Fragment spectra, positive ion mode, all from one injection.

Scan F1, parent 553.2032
strong (>30%): 333.0941 [C15H18NaO7+] 553.2041 [C28H34NaO10+ (precursor)]
medium (5-30%): 89.0597 [C4H9O2+] 107.0854 [C8H11+] 233.0783 [C11H14NaO4+] 334.0974 431.1678
weak (<5%): 57.0703 [C4H9+] 67.0545 [C5H7+] 69.0702 [C5H9+] 71.0858 [C5H11+] 81.0700 [C6H9+] 83.0493 [C5H7O+] 87.0442 [C4H7O2+] 93.0700 [C7H9+] 95.0853 [C7H11+] 97.1012 [C7H13+] 99.0439 [C5H7O2+] 105.0338 [C7H5O+] 109.1013 [C8H13+] 111.1169 [C8H15+] 119.0855 [C9H11+] 121.0649 [C8H9O+] 121.1009 123.0805 125.0961 127.1119 [C8H15O+] 133.0859 [C6H13O3+] 133.1008 [C10H13+] 135.0805 [C9H11O+] 149.0597 [C9H9O2+] 149.0963 [C10H13O+] 151.1118 [C10H15O+] 163.0756 [C10H11O2+] 163.1117 [C11H15O+] 165.0904 [C10H13O2+]
Result: Ion formula probably C28H34NaO10+. A better scan would help confirm this. Confidence 0.71. Retention time: 251 s.

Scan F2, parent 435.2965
strong (>30%): 57.0703 [C4H9+] 81.0700 [C6H9+] 89.0597 [C4H9O2+] 95.0855 [C7H11+] 145.1221 [C8H17O2+] 149.0598 [C9H9O2+] 155.0703 [C8H11O3+] 163.1329 [C8H19O3+]
medium (5-30%): 55.0546 [C4H7+] 67.0545 [C5H7+] 69.0701 [C5H9+] 71.0857 [C5H11+] 83.0492 [C5H7O+] 83.0855 [C6H11+] 85.0648 [C5H9O+] 93.0699 [C7H9+] 95.0491 [C6H7O+] 97.0649 [C6H9O+] 97.1012 [C7H13+] 99.0805 [C6H11O+] 101.0960 [C6H13O+] 105.0333 [C7H5O+] 107.0703 [C4H11O3+] 107.0856 [C8H11+] 109.1012 [C8H13+] 111.0440 [C6H7O2+] 121.1010 123.1165 [C9H15+] 125.0961 133.1011 [C10H13+] 151.1121 [C10H15O+] 155.0105 157.0859 [C8H13O3+] 173.0809 [C8H13O4+] 217.1070 [C10H17O5+] 335.1661
Result: Likely Bis[2-(2-butoxyethoxy)ethyl] hexandioate, CCCCOCCOCCOC(=O)CCCCC(=O)OCCOCCOCCCC or a close isomer (C22H42O8, [M+H]+). Confidence 0.77. Retention time: 251 s.
Possible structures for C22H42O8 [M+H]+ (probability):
Bis[2-(2-butoxyethoxy)ethyl] hexandioate, CCCCOCCOCCOC(=O)CCCCC(=O)OCCOCCOCCCC: 0.41
bis[2-[2-(2-methylpropoxy)ethoxy]ethyl] hexanedioate, CC(C)COCCOCCOC(=O)CCCCC(=O)OCCOCCOCC(C)C: 0.03
none of these: 0.56

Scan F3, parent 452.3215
strong (>30%): 89.0597 [C4H9O2+] 145.1223 [C8H17O2+] 155.0703 [C8H11O3+] 163.1329 [C8H19O3+] 217.1071 [C10H17O5+] 317.1956
medium (5-30%): 55.0547 [C4H7+] 57.0703 [C4H9+] 101.0961 [C6H13O+] 107.0702 [C4H11O3+] 111.0440 [C6H7O2+] 146.1257 156.0737 157.0860 [C8H13O3+] 164.1363 173.0808 [C8H13O4+] 255.1588 261.1329 273.1692 318.1990
weak (<5%): 73.0650 83.0856 [C6H11+] 90.0631 218.1111 256.1623
Result: Likely Bis[2-(2-butoxyethoxy)ethyl] hexandioate, CCCCOCCOCCOC(=O)CCCCC(=O)OCCOCCOCCCC (C22H42O8, [M+NH4]+). Confidence 0.71. Retention time: 250 s.
Possible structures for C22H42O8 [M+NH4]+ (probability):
Bis[2-(2-butoxyethoxy)ethyl] hexandioate, CCCCOCCOCCOC(=O)CCCCC(=O)OCCOCCOCCCC: 0.71
bis[2-(2-butoxyethoxy)ethyl] 2-propylpropanedioate, CCCCOCCOCCOC(=O)C(CCC)C(=O)OCCOCCOCCCC: 0.03
none of these: 0.26

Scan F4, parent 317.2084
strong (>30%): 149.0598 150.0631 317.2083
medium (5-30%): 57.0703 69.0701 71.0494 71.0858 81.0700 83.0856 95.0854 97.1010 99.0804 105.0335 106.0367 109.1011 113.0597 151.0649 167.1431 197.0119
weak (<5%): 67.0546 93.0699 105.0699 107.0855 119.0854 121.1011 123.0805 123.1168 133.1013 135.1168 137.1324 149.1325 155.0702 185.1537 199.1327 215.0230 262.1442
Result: Small ions: 123.1168 C9H15+, 109.1011 C8H13+, 97.1010 C7H13+, 95.0854 C7H11+, 83.0856 C6H11+, 81.0700 C6H9+, 71.0858 C5H11+, 69.0701 C5H9+, 67.0546 C5H7+, 57.0703 C4H9+. No confident formula. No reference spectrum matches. Retention time: 252 s.

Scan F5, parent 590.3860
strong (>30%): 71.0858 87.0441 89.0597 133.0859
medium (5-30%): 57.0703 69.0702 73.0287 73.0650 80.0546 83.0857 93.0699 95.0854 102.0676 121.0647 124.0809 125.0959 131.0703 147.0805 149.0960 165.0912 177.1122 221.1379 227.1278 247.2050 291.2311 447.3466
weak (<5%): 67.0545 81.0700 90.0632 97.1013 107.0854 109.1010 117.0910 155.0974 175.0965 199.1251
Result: Small ions: 95.0854 C7H11+, 93.0699 C7H9+, 89.0597 C4H9O2+, 87.0441 C4H7O2+, 83.0857 C6H11+, 73.0287 C3H5O2+, 71.0858 C5H11+, 69.0702 C5H9+, 57.0703 C4H9+. Often a marker: 89.0597 (polyethylene glycol unit); isomers are possible. Candidate ion formulas, none certain: C30H56NO10+ (score 0.10, explains 96%). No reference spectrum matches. Retention time: 250 s.

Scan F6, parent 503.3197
strong (>30%): 83.0856 [C6H11+] 97.1012 [C7H13+] 99.0804 [C6H11O+] 125.0961 189.1121 [C9H17O4+] 227.1278 [C12H19O4+] 245.1382 [C12H21O5+]
medium (5-30%): 55.0547 [C4H7+] 57.0703 [C4H9+] 67.0545 [C5H7+] 69.0701 [C5H9+] 71.0858 [C5H11+] 79.0544 [C6H7+] 81.0699 [C6H9+] 89.0597 [C4H9O2+] 93.0698 [C7H9+] 95.0854 [C7H11+] 97.0649 [C6H9O+] 105.0333 [C7H5O+] 107.0855 [C8H11+] 109.1012 [C8H13+] 111.0804 [C7H11O+] 121.1013 135.0804 [C9H11O+] 143.1066 [C8H15O2+] 149.0597 [C9H9O2+] 153.0911 [C9H13O2+] 163.0754 [C10H11O2+] 171.1017 [C9H15O3+] 175.0968 [C8H15O4+] 213.1120 [C11H17O4+] 228.1313 231.1218 [C11H19O5+] 315.2170 [C17H31O5+] 447.3461 485.3110 [C26H45O8+]
Result: Ion formula probably C26H47O9+. Another ion of the same compound would help confirm this. Confidence 0.63. Retention time: 251 s.

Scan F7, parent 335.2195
strong (>30%): 335.2185 [C18H32NaO4+ (precursor)]
medium (5-30%): 57.0704 [C4H9+] 67.0545 [C5H7+] 71.0858 [C5H11+] 81.0700 [C6H9+] 93.0698 [C7H9+] 95.0854 [C7H11+] 99.0804 [C6H11O+] 105.0182 [C3H5O4+] 105.0335 [C7H5O+] 107.0857 [C8H11+] 109.1013 [C8H13+] 121.1015 130.9788 148.9896 149.0594 [C9H9O2+] 150.0630 150.9842 182.9734 212.9846 218.1538 235.0046 253.0161 254.0182 311.0579
weak (<5%): 69.0700 [C5H9+] 85.0647 [C5H9O+] 111.1167 [C8H15+] 125.0960 133.1010 [C10H13+] 149.1324 [C11H17+] 151.0961 [C6H15O4+] 161.0808 [C7H13O4+] 209.0260 232.1690 317.2107 [C18H30NaO3+]
Result: C18H32NaO4+; most likely C18H32O4 as [M+Na]+. No structure assigned. Confidence 0.93. Retention time: 252 s.

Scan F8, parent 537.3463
strong (>30%): 71.0858 [C5H11+] 81.0700 [C6H9+] 89.0598 93.0698 [C7H9+] 95.0856 [C7H11+] 97.1012 [C7H13+] 107.0854 [C8H11+] 109.1012 [C8H13+] 125.0960 151.1117 [C10H15O+] 189.1120 [C9H17O4+] 227.1281 [C12H19O4+] 245.1377 [C12H21O5+] 275.1999 [C18H27O2+] 537.3439 [C30H49O8+ (precursor)]
medium (5-30%): 55.0546 [C4H7+] 67.0546 [C5H7+] 69.0702 [C5H9+] 83.0857 [C6H11+] 87.0442 [C4H7O2+] 95.0492 [C6H7O+] 99.0440 [C5H7O2+] 109.0648 [C7H9O+] 119.0854 [C9H11+] 121.0647 [C8H9O+] 121.1009 123.0805 127.1115 [C8H15O+] 133.1012 [C10H13+] 135.0804 [C9H11O+] 143.1067 [C8H15O2+] 149.0962 [C10H13O+] 163.1122 [C11H15O+] 177.1276 [C12H17O+] 349.2374 [C21H33O4+] 519.3297 [C30H47O7+]
Result: Ion formula probably C30H49O8+. A better scan would help confirm this. Confidence 0.83. Retention time: 250 s.

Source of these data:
Sample origin: Homo sapiens
Instrument: Q Exactive
Study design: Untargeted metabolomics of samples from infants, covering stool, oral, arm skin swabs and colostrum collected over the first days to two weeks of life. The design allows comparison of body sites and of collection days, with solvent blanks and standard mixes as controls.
This injection: material: oral cavity swab; method: C18 reverse phase, positive ESI, Q Exactive; extract: ethanol-water (9:1); time: day 4
Tags: SEED, untargeted metabolomics, fecal
Accession: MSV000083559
